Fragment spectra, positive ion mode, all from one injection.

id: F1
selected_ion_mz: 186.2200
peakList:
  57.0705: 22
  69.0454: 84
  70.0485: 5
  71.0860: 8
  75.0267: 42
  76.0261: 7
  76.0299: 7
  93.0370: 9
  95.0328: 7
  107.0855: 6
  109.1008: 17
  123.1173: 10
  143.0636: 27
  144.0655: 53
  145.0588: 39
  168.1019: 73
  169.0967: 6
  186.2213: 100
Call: Ion formula probably C12H28N+. This scan alone may not settle the call. Some main peaks are unassigned, so the spectrum may be mixed. Elutes at 13.9 min.

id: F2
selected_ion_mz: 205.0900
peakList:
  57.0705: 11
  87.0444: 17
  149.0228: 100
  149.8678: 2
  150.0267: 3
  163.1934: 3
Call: By mass alone: 87.0444 C4H7O2+, 57.0705 C4H9+. Elutes at 13.9 min.

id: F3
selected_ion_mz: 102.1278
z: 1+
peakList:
  50.9620: 1
  56.9489: 1
  58.0656: 5  # C3H8N+ (C3H8 lost)
  59.0735: 1
  60.0449: 1
  72.0810: 1  # C4H10N+ (C2H6 lost)
  72.9190: 1
  74.0604: 2
  74.0968: 13  # C4H12N+ (C2H4 lost)
  99.9730: 1
  102.1278: 100  # C6H16N+ (precursor)
Call: C6H16N+; most likely C6H15N as [M+H]+. No structure assigned. (p = 0.89). Elutes at 13.9 min.
Structure candidates for C6H15N [M+H]+, most likely first: Triethylamine, CCN(CC)CC: 44%; none of these: 56%

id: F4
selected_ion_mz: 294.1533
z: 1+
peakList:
  105.0183: 2
  108.9106: 2
  115.0388: 17  # C5H7O3+
  121.9012: 2
  129.0177: 16  # C5H5O4+
  133.0495: 9  # C5H9O4+
  148.8179: 2
  153.8196: 2
  157.0491: 100  # C7H9O4+
  158.0531: 4
  291.6799: 3
Call: [M+NH4]+ of C12H20O7, probably Triethyl citrate, CCOC(=O)CC(O)(CC(=O)OCC)C(=O)OCC. Class: Carboxylic acids and derivatives. (p = 0.87). Elutes at 13.9 min.
Structure candidates for C12H20O7 [M+NH4]+, most likely first: Triethyl citrate, CCOC(=O)CC(O)(CC(=O)OCC)C(=O)OCC: 87%; none of these: 13%

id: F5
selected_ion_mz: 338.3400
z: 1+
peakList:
  57.0705: 39  # C4H9+
  67.0548: 45  # C5H7+
  69.0704: 100  # C5H9+
  81.0703: 82  # C6H9+
  83.0859: 99  # C6H11+
  95.0858: 92  # C7H11+
  97.1014: 98  # C7H13+
  100.0758: 41  # C5H10NO+
  107.0855: 34  # C8H11+
  109.1012: 46  # C8H13+
  111.1168: 35  # C8H15+
  114.0914: 42  # C6H12NO+
  121.1011: 48  # C9H13+
  135.1164: 69  # C10H15+
  149.1321: 55  # C11H17+
  163.1478: 35  # C12H19+
  303.3034: 47  # C22H39+ (H2O + NH3 lost)
  338.3397: 35  # C22H44NO+ (precursor)
Call: C22H44NO+; most likely C22H43NO as [M+H]+. No structure assigned. (p = 0.95). Elutes at 13.9 min.

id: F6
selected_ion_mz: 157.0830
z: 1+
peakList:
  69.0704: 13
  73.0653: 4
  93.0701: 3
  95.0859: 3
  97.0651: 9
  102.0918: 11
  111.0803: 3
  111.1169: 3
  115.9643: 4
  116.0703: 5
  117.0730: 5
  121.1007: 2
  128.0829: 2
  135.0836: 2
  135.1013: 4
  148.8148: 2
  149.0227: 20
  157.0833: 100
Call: Ion formula C6H14NaO3+; adduct and structure open. Another ion of the same compound would help confirm this. Elutes at 14.0 min.

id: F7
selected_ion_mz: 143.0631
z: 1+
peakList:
  55.0549: 6  # C4H7+ (C2H4N2S lost)
  66.0385: 2
  69.0453: 54  # C3H5N2+ (C3H6S lost)
  71.0502: 2
  75.0266: 18  # C3H7S+ (C3H4N2 lost)
  83.0861: 12  # C6H11+ (N2S lost)
  85.0652: 3
  93.0368: 5
  97.0651: 3
  97.1016: 12
  125.0960: 4
  143.0631: 100  # C6H11N2S+ (precursor)
Call: C6H11N2S+; most likely C6H10N2S as [M+H]+. No structure assigned. This scan alone may not settle the call. (p = 0.78). Elutes at 14.0 min.
Structure candidates for C6H10N2S [M+H]+, most likely first: 3-imidazol-1-ylpropane-1-thiol, SCCCn1ccnc1: 39%; none of these: 61%

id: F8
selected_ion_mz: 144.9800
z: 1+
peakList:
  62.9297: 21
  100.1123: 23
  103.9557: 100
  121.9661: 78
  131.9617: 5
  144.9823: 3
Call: Reads as inorganic or metal-containing ion. This scan alone may not settle the call. (p = 0.67). Elutes at 14.0 min.

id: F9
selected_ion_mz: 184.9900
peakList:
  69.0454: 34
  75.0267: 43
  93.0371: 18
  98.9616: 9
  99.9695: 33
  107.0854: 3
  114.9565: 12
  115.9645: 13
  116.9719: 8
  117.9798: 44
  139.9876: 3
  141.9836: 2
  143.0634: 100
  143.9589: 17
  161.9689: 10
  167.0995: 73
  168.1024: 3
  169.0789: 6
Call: Reads as inorganic or metal-containing ion. This scan alone may not settle the call. (p = 0.77). Elutes at 14.1 min.

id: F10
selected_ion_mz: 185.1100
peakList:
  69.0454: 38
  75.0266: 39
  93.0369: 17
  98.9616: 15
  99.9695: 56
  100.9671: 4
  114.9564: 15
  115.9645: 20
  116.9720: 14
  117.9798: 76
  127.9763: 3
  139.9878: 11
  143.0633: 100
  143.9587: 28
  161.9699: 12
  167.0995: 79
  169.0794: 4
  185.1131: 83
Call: Precursor loses H2O to 167.0995, C3H6 to 143.0633. By mass alone: 69.0454 C3H5N2+. Elutes at 14.1 min.

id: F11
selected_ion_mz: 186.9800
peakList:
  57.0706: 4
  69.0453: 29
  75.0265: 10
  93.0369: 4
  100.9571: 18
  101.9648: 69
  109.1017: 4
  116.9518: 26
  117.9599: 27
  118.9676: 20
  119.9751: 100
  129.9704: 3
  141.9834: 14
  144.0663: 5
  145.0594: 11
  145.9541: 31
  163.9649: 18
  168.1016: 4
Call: Reads as inorganic or metal-containing ion. This scan alone may not settle the call. (p = 0.77). Elutes at 14.1 min.

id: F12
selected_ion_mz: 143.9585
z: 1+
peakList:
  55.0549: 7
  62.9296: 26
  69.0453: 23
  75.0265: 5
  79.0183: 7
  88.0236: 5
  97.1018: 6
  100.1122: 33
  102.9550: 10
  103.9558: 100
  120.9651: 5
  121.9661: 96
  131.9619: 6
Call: Reads as inorganic or metal-containing ion. This scan alone may not settle the call. (p = 0.78). Elutes at 14.1 min.

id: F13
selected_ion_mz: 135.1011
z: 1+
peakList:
  59.0497: 3
  73.0653: 100  # C4H9O+ (piece *CCOCC)
  89.0601: 20  # C4H9O2+ (C2H6O lost)
  117.0909: 3
Call: [M+H]+ of C6H14O3, probably 2-(2-Ethoxyethoxy)ethanol, CCOCCOCCO. Class: Organooxygen compounds. (p = 0.80). Elutes at 14.2 min.
Structure candidates for C6H14O3 [M+H]+, most likely first: 2-(2-Ethoxyethoxy)ethanol, CCOCCOCCO: 80%; none of these: 20%

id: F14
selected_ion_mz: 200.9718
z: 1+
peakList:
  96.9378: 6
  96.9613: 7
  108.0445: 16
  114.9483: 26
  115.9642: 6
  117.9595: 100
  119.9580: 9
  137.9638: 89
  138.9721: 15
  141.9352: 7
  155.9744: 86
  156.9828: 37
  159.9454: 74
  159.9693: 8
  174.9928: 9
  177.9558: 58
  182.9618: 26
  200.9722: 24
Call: Reads as inorganic or metal-containing ion. (p = 0.80). Elutes at 14.2 min.

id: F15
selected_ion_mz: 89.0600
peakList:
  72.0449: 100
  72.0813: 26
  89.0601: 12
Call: Ion formula probably C4H9O2+. This scan alone may not settle the call. Some main peaks are unassigned, so the spectrum may be mixed. Elutes at 14.2 min.

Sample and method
Organisms in the study include: Bacteria, Fungi
MS platform: Q Exactive Plus
Preparation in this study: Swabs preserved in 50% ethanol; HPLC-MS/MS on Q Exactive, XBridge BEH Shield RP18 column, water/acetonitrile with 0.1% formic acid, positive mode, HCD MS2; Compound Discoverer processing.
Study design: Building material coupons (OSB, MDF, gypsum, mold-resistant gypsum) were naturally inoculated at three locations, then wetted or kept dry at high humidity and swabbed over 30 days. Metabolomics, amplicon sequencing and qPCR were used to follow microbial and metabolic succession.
Material: building material coupon swab
Setting: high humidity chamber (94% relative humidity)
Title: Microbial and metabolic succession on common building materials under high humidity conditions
